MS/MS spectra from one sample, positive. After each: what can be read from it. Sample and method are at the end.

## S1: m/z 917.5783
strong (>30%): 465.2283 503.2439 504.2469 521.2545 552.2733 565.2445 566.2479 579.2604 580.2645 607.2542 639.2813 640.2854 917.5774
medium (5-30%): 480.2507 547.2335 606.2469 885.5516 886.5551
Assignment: Ion formula probably C56H77N4O7+. Elutes at 6.6 min.
Peak assignments: 547.2335: C33H31N4O4+ | 565.2445: C33H33N4O5+ | 579.2604: C34H35N4O5+ | 606.2469: C37H36NO7+ | 607.2542: C35H35N4O6+ | 639.2813: C36H39N4O7+ | 885.5516: C55H73N4O6+ (CH4O lost) | 917.5774: precursor
Candidates for C56H76N4O7 [M+H]+, with the chance of each: 0.26 C=Cc1c(C)c2cc3nc(c4c5nc(cc6[nH]c(cc1[nH]2)c(C)c6CC)C(C)=C5C(=O)OC4(OC)C(=O)OC)C(CCC(=O)OCC=C(C)CCCC(C)CCCC(C)CCCC(C)C)C3C | 0.04 C=Cc1c2[nH]c(c1C)C=C1N=C(C(=C(O)C(=O)OC)C3=NC(=CC4=NC(=C2)C(C)=C4CC)C(C)=C3C(=O)OC)C(CCC(=O)OCC=C(C)CCCC(C)CCCC(C)CCCC(C)C)C1C | 0.70 something else

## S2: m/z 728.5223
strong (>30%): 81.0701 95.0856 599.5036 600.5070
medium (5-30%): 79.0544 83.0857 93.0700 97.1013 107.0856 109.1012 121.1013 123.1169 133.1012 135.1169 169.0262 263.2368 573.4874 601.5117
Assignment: Likely CCCCCC=CCC=CCCCCCCCC(=O)OCC(COP(=O)(O)OC)OC(=O)CCCCCCCC=CCC=CCCCCC or a close isomer (C40H71O8P, [M+NH4]+). Elutes at 6.6 min.
Peak assignments: 79.0544: C6H7+ | 81.0701: C6H9+ | 83.0857: C6H11+ | 93.0700: C7H9+ | 95.0856: C7H11+ | 97.1013: C7H13+ | 107.0856: C8H11+ | 109.1012: C8H13+ | 121.1013: C9H13+ | 123.1169: C9H15+ | 133.1012: C10H13+ | 135.1169: C10H15+ | 169.0262: C4H10O5P+ | 263.2368: C18H31O+ | 573.4874: C37H65O4+ | 599.5036: C39H67O4+
Candidates for C40H71O8P [M+NH4]+, with the chance of each: 0.72 CCCCCC=CCC=CCCCCCCCC(=O)OCC(COP(=O)(O)OC)OC(=O)CCCCCCCC=CCC=CCCCCC | 0.03 CCC=CCC=CCC=CCCCCCCCCCC(=O)OC(COC(=O)CCCCCCCC=CCCCCCC)COP(=O)(O)OC | 0.25 something else

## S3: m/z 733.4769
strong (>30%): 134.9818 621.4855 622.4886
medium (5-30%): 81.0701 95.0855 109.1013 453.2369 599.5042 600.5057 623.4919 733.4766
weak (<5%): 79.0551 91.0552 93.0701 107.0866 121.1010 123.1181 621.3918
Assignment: Tentatively CCCCCC=CCC=CCCCCCCCC(=O)OCC(COP(=O)(O)OC)OC(=O)CCCCCCCC=CCC=CCCCCC or a related isomer (C40H71O8P, [M+Na]+). Elutes at 6.6 min.
Peak assignments: 81.0701: C6H9+ | 93.0701: C7H9+ | 95.0855: C7H11+ | 109.1013: C8H13+ | 121.1010: C9H13+ | 134.9818: CH5NaO4P+ | 453.2369: C22H39NaO6P+ | 733.4766: precursor
Candidates for C40H71O8P [M+Na]+, with the chance of each: 0.61 CCCCCC=CCC=CCCCCCCCC(=O)OCC(COP(=O)(O)OC)OC(=O)CCCCCCCC=CCC=CCCCCC | 0.04 CCC=CCC=CCC=CCCCCCCCCCC(=O)OC(COC(=O)CCCCCCCC=CCCCCCC)COP(=O)(O)OC | 0.35 something else

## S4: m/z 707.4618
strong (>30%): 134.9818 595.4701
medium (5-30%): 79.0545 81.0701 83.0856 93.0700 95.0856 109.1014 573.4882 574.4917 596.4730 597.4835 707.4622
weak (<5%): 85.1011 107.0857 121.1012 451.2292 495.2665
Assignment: Ion formula probably C38H69NaO8P+. This scan alone may not settle the call. Elutes at 6.6 min.
Peak assignments: 79.0545: C6H7+ | 81.0701: C6H9+ | 83.0856: C6H11+ | 85.1011: C6H13+ | 93.0700: C7H9+ | 95.0856: C7H11+ | 107.0857: C8H11+ | 109.1014: C8H13+ | 121.1012: C9H13+ | 134.9818: CH5NaO4P+ | 597.4835: C37H66NaO4+ | 707.4622: precursor
Candidates for C38H69O8P [M+Na]+, with the chance of each: 0.12 CCC=CCC=CCC=CCCCCCCCC(=O)OC(COC(=O)CCCCCCCCCCCCCCC)COP(=O)(O)OC | 0.04 CCCC=CCC=CCCCCCCCC(=O)OC(COC(=O)CCCCCCCC=CCCCCCCCC)COP(=O)(O)OC | 0.04 CCC=CCC=CCC=CCCCCCCCCCC(=O)OC(COC(=O)CCCCCCCCCCCCC)COP(=O)(O)OC | 0.80 something else

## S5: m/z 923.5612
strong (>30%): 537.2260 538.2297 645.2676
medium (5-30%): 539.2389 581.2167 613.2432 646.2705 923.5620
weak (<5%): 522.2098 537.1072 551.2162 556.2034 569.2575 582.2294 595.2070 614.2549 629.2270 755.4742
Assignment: Ion formula probably C56H76N4NaO6+. This ion alone may not settle the call. Elutes at 6.6 min.
Peak assignments: 581.2167: C34H30N4NaO4+ | 613.2432: C35H34N4NaO5+ | 923.5620: precursor

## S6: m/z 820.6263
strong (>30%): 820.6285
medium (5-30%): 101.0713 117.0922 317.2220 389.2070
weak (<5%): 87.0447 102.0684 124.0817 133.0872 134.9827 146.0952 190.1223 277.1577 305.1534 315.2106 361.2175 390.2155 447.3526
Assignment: Fragments with one fitting formula: 101.0713 C4H9N2O+, 87.0447 C4H7O2+. Formula: undetermined. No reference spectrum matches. Elutes at 6.7 min.

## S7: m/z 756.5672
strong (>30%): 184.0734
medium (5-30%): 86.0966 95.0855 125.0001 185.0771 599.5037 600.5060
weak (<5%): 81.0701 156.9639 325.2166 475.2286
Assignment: Fragments with one fitting formula: 95.0855 C7H11+, 86.0966 C5H12N+. Formula: undetermined. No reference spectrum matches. Elutes at 6.7 min.

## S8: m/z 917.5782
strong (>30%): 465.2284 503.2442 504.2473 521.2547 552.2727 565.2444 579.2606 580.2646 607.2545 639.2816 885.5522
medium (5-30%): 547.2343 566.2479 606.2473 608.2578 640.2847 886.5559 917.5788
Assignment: Ion formula probably C56H77N4O7+. Elutes at 6.7 min.
Peak assignments: 547.2343: C33H31N4O4+ | 565.2444: C33H33N4O5+ | 579.2606: C34H35N4O5+ | 580.2646: C34H36N4O5+• | 606.2473: C37H36NO7+ | 607.2545: C35H35N4O6+ | 639.2816: C36H39N4O7+ | 885.5522: C55H73N4O6+ (CH4O lost) | 886.5559: C55H74N4O6+• | 917.5788: precursor
Candidates for C56H76N4O7 [M+H]+, with the chance of each: 0.27 C=Cc1c(C)c2cc3nc(c4c5nc(cc6[nH]c(cc1[nH]2)c(C)c6CC)C(C)=C5C(=O)OC4(OC)C(=O)OC)C(CCC(=O)OCC=C(C)CCCC(C)CCCC(C)CCCC(C)C)C3C | 0.04 C=Cc1c2[nH]c(c1C)C=C1N=C(C(=C(O)C(=O)OC)C3=NC(=CC4=NC(=C2)C(C)=C4CC)C(C)=C3C(=O)OC)C(CCC(=O)OCC=C(C)CCCC(C)CCCC(C)CCCC(C)C)C1C | 0.69 something else

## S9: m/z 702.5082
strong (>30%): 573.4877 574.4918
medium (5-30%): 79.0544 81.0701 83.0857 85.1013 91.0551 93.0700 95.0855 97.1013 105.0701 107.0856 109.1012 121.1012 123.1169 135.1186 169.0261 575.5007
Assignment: Ion formula probably C38H73NO8P+. Elutes at 6.7 min.
Peak assignments: 79.0544: C6H7+ | 81.0701: C6H9+ | 83.0857: C6H11+ | 85.1013: C6H13+ | 91.0551: C7H7+ | 93.0700: C7H9+ | 95.0855: C7H11+ | 97.1013: C7H13+ | 105.0701: C8H9+ | 107.0856: C8H11+ | 109.1012: C8H13+ | 121.1012: C9H13+ | 123.1169: C9H15+ | 169.0261: C4H10O5P+ | 573.4877: C37H65O4+ | 575.5007: C37H67O4+
Candidates for C38H69O8P [M+NH4]+, with the chance of each: 0.13 CCC=CCC=CCC=CCCCCCCCC(=O)OC(COC(=O)CCCCCCCCCCCCCCC)COP(=O)(O)OC | 0.87 something else

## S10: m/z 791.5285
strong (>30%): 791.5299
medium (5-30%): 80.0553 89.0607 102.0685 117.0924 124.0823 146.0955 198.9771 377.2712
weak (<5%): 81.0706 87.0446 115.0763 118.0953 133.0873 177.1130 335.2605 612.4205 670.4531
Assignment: Fragments with one fitting formula: 115.0763 C6H11O2+, 89.0607 C4H9O2+, 87.0446 C4H7O2+, 81.0706 C6H9+. Formula: undetermined. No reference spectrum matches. Elutes at 6.7 min.

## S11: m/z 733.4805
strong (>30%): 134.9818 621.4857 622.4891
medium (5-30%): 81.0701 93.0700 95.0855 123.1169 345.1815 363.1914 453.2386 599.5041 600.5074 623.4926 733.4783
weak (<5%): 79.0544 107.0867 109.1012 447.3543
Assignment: Tentatively CCCCCC=CCC=CCCCCCCCC(=O)OCC(COP(=O)(O)OC)OC(=O)CCCCCCCC=CCC=CCCCCC or a related isomer (C40H71O8P, [M+Na]+). Elutes at 6.7 min.
Peak assignments: 79.0544: C6H7+ | 81.0701: C6H9+ | 93.0700: C7H9+ | 95.0855: C7H11+ | 109.1012: C8H13+ | 123.1169: C9H15+ | 134.9818: CH5NaO4P+ | 733.4783: precursor
Candidates for C40H71O8P [M+Na]+, with the chance of each: 0.61 CCCCCC=CCC=CCCCCCCCC(=O)OCC(COP(=O)(O)OC)OC(=O)CCCCCCCC=CCC=CCCCCC | 0.04 CCC=CCC=CCC=CCCCCCCCCCC(=O)OC(COC(=O)CCCCCCCC=CCCCCCC)COP(=O)(O)OC | 0.35 something else

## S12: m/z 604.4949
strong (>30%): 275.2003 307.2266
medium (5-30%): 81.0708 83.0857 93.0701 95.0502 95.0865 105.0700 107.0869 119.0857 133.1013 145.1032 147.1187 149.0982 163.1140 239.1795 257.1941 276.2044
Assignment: Likely formula C37H62O5 ([M+NH4]+, ion C37H66NO5+). This scan alone may not settle the call. Elutes at 6.7 min.
Peak assignments: 81.0708: C6H9+ | 83.0857: C6H11+ | 93.0701: C7H9+ | 95.0502: C6H7O+ | 95.0865: C7H11+ | 105.0700: C8H9+ | 119.0857: C9H11+ | 133.1013: C10H13+ | 239.1795: C18H23+ | 275.2003: C18H27O2+ | 307.2266: C19H31O3+

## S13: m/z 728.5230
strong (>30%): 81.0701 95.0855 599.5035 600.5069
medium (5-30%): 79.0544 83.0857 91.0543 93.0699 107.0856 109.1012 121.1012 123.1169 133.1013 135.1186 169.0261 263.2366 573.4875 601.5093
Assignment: Likely CCCCCC=CCC=CCCCCCCCC(=O)OCC(COP(=O)(O)OC)OC(=O)CCCCCCCC=CCC=CCCCCC or a close isomer (C40H71O8P, [M+NH4]+). Elutes at 6.7 min.
Peak assignments: 79.0544: C6H7+ | 81.0701: C6H9+ | 83.0857: C6H11+ | 91.0543: C7H7+ | 93.0699: C7H9+ | 95.0855: C7H11+ | 107.0856: C8H11+ | 109.1012: C8H13+ | 121.1012: C9H13+ | 123.1169: C9H15+ | 133.1013: C10H13+ | 169.0261: C4H10O5P+ | 263.2366: C18H31O+ | 573.4875: C37H65O4+ | 599.5035: C39H67O4+
Candidates for C40H71O8P [M+NH4]+, with the chance of each: 0.72 CCCCCC=CCC=CCCCCCCCC(=O)OCC(COP(=O)(O)OC)OC(=O)CCCCCCCC=CCC=CCCCCC | 0.03 CCC=CCC=CCC=CCCCCCCCCCC(=O)OC(COC(=O)CCCCCCCC=CCCCCCC)COP(=O)(O)OC | 0.25 something else

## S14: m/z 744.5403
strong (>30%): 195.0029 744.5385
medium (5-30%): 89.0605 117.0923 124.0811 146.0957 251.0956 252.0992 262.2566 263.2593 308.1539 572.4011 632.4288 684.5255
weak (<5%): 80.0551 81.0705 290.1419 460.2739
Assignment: Fragments with one fitting formula: 146.0957 C10H12N+, 89.0605 C4H9O2+, 81.0705 C6H9+. Formula: undetermined. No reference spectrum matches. Elutes at 6.7 min.

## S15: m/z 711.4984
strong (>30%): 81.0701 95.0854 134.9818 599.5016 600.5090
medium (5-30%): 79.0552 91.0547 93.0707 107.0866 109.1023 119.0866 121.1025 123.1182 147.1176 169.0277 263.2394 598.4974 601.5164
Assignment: Tentatively CCCCCC=CCC=CCCCCCCCC(=O)OCC(COP(=O)(O)OC)OC(=O)CCCCCCCC=CCC=CCCCCC or a related isomer (C40H71O8P, [M+H]+). Elutes at 6.7 min.
Peak assignments: 79.0552: C6H7+ | 81.0701: C6H9+ | 91.0547: C7H7+ | 93.0707: C7H9+ | 95.0854: C7H11+ | 107.0866: C8H11+ | 119.0866: C9H11+ | 147.1176: C11H15+ | 599.5016: C39H67O4+ | 600.5090: C39H68O4+• | 601.5164: C39H69O4+
Candidates for C40H71O8P [M+H]+, with the chance of each: 0.55 CCCCCC=CCC=CCCCCCCCC(=O)OCC(COP(=O)(O)OC)OC(=O)CCCCCCCC=CCC=CCCCCC | 0.45 something else

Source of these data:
Sample origin: Zea mays
Instrument: Q-Exactive
Preparation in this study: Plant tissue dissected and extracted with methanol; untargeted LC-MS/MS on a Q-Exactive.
Treatment: untreated control
Extract: methanol
Material: corn plant tissue
Project: Corn-Bacillus Interaction V
Keywords: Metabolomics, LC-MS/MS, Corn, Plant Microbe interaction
